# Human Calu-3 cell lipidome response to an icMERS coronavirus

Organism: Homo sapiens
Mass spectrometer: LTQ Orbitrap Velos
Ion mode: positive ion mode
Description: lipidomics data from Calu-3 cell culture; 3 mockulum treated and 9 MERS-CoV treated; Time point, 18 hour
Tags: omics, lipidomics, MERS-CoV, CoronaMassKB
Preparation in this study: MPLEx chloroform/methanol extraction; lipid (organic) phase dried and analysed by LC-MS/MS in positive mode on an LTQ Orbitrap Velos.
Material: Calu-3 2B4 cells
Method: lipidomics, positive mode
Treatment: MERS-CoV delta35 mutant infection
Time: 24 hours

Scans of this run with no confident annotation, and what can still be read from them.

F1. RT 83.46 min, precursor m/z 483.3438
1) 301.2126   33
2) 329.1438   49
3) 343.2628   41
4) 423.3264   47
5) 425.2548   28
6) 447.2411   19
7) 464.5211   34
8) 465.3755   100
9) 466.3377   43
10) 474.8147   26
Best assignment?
Tentative composition C29H48NaO4+. Another ion of the same compound would help confirm this.

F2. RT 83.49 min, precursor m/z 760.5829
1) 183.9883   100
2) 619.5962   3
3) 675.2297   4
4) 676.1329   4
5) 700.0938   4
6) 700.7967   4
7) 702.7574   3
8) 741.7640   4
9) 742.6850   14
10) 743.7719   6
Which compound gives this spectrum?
Composition C42H83NO8P+; not identified further.

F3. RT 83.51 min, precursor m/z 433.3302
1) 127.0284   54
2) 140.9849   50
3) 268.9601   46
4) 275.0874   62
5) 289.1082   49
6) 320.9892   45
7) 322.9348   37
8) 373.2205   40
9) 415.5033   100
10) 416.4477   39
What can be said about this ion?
Tentative composition C27H45O4+. Much of the strong signal is not assigned to this ion.

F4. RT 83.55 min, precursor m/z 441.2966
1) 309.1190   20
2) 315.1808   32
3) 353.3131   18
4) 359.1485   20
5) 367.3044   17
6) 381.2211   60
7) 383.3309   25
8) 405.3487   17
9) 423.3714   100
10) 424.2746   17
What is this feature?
Tentative composition C28H41O4+. This scan alone may not settle the call. Much of the strong signal is not assigned to this ion.

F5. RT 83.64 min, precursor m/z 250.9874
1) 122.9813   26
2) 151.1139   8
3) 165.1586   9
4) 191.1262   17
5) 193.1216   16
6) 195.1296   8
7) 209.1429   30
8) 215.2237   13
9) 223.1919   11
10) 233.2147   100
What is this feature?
Likely inorganic or metal-containing ion. This scan alone may not settle the call. Estimated probability 0.78.

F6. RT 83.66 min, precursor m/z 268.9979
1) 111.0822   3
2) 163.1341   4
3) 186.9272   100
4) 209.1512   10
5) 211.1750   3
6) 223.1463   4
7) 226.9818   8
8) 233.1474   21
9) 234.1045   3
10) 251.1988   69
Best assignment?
Reads as salt cluster ion (C6H9O6Na4+). This scan alone may not settle the call. Estimated probability 0.95.

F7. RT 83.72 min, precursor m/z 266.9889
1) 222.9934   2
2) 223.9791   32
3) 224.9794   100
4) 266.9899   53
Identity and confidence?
Likely inorganic or metal-containing ion. Estimated probability 0.80.

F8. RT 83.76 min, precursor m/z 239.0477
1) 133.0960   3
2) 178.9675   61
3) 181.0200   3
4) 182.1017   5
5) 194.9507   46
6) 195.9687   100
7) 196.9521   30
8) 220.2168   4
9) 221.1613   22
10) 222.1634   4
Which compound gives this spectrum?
Likely inorganic or metal-containing ion. This scan alone may not settle the call. Estimated probability 0.74.

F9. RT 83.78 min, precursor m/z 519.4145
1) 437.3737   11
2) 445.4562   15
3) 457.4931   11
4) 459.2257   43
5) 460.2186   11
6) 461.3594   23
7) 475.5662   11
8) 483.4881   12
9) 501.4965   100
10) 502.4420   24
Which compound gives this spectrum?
Tentative composition C31H55N2O4+. This scan alone may not settle the call. Much of the strong signal is not assigned to this ion.

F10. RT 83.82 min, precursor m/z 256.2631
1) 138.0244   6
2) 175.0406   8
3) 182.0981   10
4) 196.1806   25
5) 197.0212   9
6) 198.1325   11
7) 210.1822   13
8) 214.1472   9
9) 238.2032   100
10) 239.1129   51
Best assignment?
Tentative composition C16H34NO+. Much of the strong signal is not assigned to this ion.

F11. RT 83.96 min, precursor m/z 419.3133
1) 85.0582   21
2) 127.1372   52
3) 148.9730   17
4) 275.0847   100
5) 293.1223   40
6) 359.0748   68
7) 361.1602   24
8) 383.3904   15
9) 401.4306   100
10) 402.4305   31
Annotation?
Tentative composition C26H43O4+. This scan alone may not settle the call. Much of the strong signal is not assigned to this ion.

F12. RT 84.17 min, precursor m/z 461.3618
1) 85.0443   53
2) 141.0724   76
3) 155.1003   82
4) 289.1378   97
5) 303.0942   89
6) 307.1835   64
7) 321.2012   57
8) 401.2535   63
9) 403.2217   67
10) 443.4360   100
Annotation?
Tentative composition C29H49O4+. This scan alone may not settle the call. Much of the strong signal is not assigned to this ion.

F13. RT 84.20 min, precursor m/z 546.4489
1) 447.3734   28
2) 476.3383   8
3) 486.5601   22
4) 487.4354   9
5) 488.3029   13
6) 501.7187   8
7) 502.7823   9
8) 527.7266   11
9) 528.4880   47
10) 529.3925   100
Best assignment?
Tentative composition C34H60NO4+. This scan alone may not settle the call. Much of the strong signal is not assigned to this ion.

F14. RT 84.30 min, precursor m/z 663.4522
1) 439.2036   13 <C26H32O4P+>
2) 495.2661   100 <C30H40O4P+ (C12H24 lost)>
3) 551.3287   70 <C34H48O4P+ (C8H16 lost)>
4) 607.3913   19 <C38H56O4P+ (C4H8 lost)>
Annotation?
[M+H]+ of C42H63O4P; best candidate, uncertain: Tris(2,4-di-tert-butylphenyl)phosphate, CC(C)(C)c1ccc(OP(=O)(Oc2ccc(C(C)(C)C)cc2C(C)(C)C)Oc2ccc(C(C)(C)C)cc2C(C)(C)C)c(C(C)(C)C)c1. Estimated probability 0.54.
Structure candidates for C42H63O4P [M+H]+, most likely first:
  Tris(2,4-di-tert-butylphenyl)phosphate, CC(C)(C)c1ccc(OP(=O)(Oc2ccc(C(C)(C)C)cc2C(C)(C)C)Oc2ccc(C(C)(C)C)cc2C(C)(C)C)c(C(C)(C)C)c1, p=0.54
  tris(3,5-ditert-butylphenyl) phosphate, CC(C)(C)c1cc(OP(=O)(Oc2cc(C(C)(C)C)cc(C(C)(C)C)c2)Oc2cc(C(C)(C)C)cc(C(C)(C)C)c2)cc(C(C)(C)C)c1, p=0.04
  something else, p=0.42

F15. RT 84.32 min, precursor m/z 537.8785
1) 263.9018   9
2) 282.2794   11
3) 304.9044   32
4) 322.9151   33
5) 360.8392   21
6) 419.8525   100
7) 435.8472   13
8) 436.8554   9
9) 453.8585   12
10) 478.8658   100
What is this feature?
Likely inorganic or metal-containing ion. Estimated probability 0.80.

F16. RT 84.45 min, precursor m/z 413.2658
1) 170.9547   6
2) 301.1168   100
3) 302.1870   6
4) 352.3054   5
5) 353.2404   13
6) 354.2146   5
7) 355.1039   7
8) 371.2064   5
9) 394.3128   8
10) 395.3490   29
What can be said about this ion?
Tentative composition C24H38NaO4+. This scan alone may not settle the call. Much of the strong signal is not assigned to this ion.

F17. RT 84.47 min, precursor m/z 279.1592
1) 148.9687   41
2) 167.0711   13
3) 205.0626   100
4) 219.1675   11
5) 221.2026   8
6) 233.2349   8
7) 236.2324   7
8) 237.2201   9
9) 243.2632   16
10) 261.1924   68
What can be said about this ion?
Tentative composition C16H23O4+. This scan alone may not settle the call. Much of the strong signal is not assigned to this ion.

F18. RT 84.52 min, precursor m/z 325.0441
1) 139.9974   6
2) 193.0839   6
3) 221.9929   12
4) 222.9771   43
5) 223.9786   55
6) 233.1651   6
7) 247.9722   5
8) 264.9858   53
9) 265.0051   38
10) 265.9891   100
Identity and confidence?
Reads as calcium adduct ion (CaC16H15NO2S+). Estimated probability 0.63.

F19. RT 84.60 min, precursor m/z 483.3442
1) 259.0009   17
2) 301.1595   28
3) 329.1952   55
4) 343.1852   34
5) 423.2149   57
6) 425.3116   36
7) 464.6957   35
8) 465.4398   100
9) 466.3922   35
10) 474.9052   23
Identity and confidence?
Tentative composition C29H48NaO4+. Another ion of the same compound would help confirm this.

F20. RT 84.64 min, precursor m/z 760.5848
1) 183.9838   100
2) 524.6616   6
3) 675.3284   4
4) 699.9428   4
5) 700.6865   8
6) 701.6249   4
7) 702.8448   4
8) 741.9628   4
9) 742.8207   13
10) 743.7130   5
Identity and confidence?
Tentative composition C42H83NO8P+. This scan alone may not settle the call. Much of the strong signal is not assigned to this ion.

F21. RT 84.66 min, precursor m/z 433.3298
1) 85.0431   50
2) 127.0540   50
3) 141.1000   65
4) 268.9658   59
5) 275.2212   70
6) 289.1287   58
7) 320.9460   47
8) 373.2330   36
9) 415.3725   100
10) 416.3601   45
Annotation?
Tentative composition C27H45O4+. Much of the strong signal is not assigned to this ion.

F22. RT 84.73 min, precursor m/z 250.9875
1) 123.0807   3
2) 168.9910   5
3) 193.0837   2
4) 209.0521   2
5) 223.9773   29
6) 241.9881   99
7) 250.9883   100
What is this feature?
Likely inorganic or metal-containing ion. Estimated probability 0.80.

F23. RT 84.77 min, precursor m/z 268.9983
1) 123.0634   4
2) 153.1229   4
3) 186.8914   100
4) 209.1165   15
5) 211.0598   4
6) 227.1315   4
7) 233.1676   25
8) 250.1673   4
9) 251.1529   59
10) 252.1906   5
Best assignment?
Reads as salt cluster ion (C6H9O6Na4+). This scan alone may not settle the call. Estimated probability 0.95.

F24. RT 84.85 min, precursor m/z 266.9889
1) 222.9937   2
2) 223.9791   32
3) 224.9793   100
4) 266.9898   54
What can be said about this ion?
Likely inorganic or metal-containing ion. Estimated probability 0.80.

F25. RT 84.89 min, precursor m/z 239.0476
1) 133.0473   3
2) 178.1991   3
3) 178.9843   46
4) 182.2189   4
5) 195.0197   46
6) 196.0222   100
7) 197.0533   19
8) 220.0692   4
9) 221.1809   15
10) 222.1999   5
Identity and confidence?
Tentative composition C10H11N2O3S+. This scan alone may not settle the call. Much of the strong signal is not assigned to this ion.

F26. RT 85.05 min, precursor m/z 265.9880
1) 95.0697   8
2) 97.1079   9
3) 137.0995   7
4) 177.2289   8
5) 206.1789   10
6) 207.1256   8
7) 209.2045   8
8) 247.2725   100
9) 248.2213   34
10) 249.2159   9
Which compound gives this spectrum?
Likely inorganic or metal-containing ion. This scan alone may not settle the call. Estimated probability 0.78.

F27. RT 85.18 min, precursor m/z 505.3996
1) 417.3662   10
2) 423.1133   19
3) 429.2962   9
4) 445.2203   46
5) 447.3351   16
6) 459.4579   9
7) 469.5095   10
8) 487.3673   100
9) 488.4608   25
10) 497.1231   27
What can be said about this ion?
Tentative composition C30H53N2O4+. This scan alone may not settle the call.

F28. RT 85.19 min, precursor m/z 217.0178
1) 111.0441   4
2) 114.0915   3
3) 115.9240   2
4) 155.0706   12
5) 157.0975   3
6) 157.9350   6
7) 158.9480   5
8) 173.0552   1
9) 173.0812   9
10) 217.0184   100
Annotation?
Small ions: 111.0441 C6H7O2+. Formula: undetermined. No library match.

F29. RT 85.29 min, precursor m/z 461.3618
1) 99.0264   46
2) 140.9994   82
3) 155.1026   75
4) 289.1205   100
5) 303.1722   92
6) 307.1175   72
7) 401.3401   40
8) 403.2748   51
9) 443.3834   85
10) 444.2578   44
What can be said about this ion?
Tentative composition C29H49O4+. This scan alone may not settle the call. Much of the strong signal is not assigned to this ion.

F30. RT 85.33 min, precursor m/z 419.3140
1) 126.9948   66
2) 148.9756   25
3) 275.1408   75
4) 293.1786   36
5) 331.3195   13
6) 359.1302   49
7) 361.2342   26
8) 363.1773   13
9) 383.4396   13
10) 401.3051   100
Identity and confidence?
Tentative composition C26H43O4+. Much of the strong signal is not assigned to this ion.

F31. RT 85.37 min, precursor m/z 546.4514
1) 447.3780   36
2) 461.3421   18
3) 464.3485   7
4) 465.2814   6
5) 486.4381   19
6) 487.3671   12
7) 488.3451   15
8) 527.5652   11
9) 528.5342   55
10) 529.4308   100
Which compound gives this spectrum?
Tentative composition C34H60NO4+. This scan alone may not settle the call.

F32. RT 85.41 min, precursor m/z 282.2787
1) 95.0855   8 <C7H11+ (C11H25NO lost)>
2) 97.1012   11 <C7H13+ (C11H23NO lost)>
3) 111.1169   10 <C8H15+ (C10H21NO lost)>
4) 114.0915   9 <C6H12NO+ (C12H24 lost)>
5) 128.1072   8 <C7H14NO+ (C11H22 lost)>
6) 135.1171   11 <C10H15+ (C8H21NO lost)>
7) 149.1328   10 <C11H17+ (C7H19NO lost)>
8) 247.2426   36 <C18H31+ (H2O + NH3 lost)>
9) 265.2531   31 <C18H33O+ (NH3 lost)>
10) 282.2796   100 <C18H36NO+ (precursor)>
Identity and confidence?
Tentatively the lipid FA 18:1 amide (C18H35NO, [M+H]+). Estimated probability 0.61.

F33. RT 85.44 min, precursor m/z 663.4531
1) 439.2039   14 <C26H32O4P+>
2) 495.2663   100 <C30H40O4P+ (C12H24 lost)>
3) 551.3289   71 <C34H48O4P+ (C8H16 lost)>
4) 607.3914   18 <C38H56O4P+ (C4H8 lost)>
5) 663.4562   2 <C42H64O4P+ (precursor)>
Which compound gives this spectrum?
[M+H]+ of C42H63O4P; best candidate, uncertain: Tris(2,4-di-tert-butylphenyl)phosphate, CC(C)(C)c1ccc(OP(=O)(Oc2ccc(C(C)(C)C)cc2C(C)(C)C)Oc2ccc(C(C)(C)C)cc2C(C)(C)C)c(C(C)(C)C)c1. Estimated probability 0.54.
Structure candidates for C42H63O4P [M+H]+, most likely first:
  Tris(2,4-di-tert-butylphenyl)phosphate, CC(C)(C)c1ccc(OP(=O)(Oc2ccc(C(C)(C)C)cc2C(C)(C)C)Oc2ccc(C(C)(C)C)cc2C(C)(C)C)c(C(C)(C)C)c1, p=0.54
  tris(3,5-ditert-butylphenyl) phosphate, CC(C)(C)c1cc(OP(=O)(Oc2cc(C(C)(C)C)cc(C(C)(C)C)c2)Oc2cc(C(C)(C)C)cc(C(C)(C)C)c2)cc(C(C)(C)C)c1, p=0.04
  something else, p=0.42

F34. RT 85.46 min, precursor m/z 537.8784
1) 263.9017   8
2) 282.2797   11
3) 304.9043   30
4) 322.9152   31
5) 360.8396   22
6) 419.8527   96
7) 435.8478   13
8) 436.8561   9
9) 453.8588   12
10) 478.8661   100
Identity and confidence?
Likely inorganic or metal-containing ion. Estimated probability 0.80.
